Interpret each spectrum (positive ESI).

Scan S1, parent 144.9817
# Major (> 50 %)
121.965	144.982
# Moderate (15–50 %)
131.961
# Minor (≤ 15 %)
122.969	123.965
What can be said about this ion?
Likely inorganic or metal-containing ion. It comes off at 5.3 min.

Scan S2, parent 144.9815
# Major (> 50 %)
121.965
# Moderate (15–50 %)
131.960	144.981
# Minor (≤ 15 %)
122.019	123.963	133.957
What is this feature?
Likely inorganic or metal-containing ion. It comes off at 5.3 min.

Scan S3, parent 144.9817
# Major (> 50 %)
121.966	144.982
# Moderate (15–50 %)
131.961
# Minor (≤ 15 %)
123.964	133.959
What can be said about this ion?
Likely inorganic or metal-containing ion. It comes off at 5.3 min.

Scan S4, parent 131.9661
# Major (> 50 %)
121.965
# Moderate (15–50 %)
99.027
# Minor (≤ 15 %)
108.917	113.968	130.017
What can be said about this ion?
Likely inorganic or metal-containing ion. This scan alone may not settle the call. It comes off at 5.2 min.

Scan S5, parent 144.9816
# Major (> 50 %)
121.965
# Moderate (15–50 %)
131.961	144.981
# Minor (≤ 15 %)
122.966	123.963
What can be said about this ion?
Likely inorganic or metal-containing ion. It comes off at 5.2 min.

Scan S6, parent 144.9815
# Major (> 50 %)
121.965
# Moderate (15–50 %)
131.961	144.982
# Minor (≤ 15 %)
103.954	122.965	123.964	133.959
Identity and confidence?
Likely inorganic or metal-containing ion. It comes off at 5.2 min.

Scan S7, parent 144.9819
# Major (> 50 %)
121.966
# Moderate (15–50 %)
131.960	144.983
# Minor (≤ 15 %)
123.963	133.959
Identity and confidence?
Likely inorganic or metal-containing ion. It comes off at 5.2 min.

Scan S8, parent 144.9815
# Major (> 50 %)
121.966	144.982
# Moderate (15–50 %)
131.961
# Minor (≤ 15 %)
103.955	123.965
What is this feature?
Likely inorganic or metal-containing ion. It comes off at 5.2 min.

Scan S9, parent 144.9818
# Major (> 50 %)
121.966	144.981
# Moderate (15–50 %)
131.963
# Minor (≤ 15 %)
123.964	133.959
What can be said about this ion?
Likely inorganic or metal-containing ion. It comes off at 5.1 min.

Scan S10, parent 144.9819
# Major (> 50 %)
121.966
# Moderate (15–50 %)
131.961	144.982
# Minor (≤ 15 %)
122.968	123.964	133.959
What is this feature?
Likely inorganic or metal-containing ion. It comes off at 5.3 min.

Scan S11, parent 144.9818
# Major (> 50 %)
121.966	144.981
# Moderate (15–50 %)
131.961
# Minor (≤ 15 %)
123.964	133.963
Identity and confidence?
Likely inorganic or metal-containing ion. It comes off at 5.2 min.

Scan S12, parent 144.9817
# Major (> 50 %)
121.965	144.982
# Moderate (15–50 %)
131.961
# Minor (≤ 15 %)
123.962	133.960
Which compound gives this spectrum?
Likely inorganic or metal-containing ion. It comes off at 5.2 min.

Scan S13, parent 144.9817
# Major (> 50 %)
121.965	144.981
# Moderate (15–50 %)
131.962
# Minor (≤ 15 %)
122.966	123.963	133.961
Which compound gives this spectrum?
Likely inorganic or metal-containing ion. It comes off at 5.2 min.

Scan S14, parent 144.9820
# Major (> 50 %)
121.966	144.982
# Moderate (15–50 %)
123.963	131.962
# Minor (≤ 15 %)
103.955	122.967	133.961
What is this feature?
Likely inorganic or metal-containing ion. It comes off at 5.1 min.

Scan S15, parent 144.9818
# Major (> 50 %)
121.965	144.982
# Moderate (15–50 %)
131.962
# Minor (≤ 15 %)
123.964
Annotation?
Likely inorganic or metal-containing ion. It comes off at 5.2 min.

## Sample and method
Acquired on: maXis 4G
This injection: run type: blank
Project: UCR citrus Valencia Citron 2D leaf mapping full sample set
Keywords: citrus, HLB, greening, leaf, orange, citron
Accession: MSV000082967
